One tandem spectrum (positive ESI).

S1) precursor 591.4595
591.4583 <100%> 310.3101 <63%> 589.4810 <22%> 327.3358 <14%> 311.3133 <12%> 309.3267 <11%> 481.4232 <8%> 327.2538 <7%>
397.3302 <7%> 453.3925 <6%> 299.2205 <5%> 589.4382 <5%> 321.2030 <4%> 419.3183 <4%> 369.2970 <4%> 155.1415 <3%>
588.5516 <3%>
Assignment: Best ion formula, uncertain: C34H64NaO6+. This scan alone may not settle the call. Much of the strong signal is not assigned to this ion. tR 720 s.

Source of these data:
Source given for the study: food metagenome
Instrument: maXis
Method: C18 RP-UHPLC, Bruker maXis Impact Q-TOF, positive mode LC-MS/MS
Extract: ethanol
Material: food and beverage
Title: Global Foodomics dataset 3500
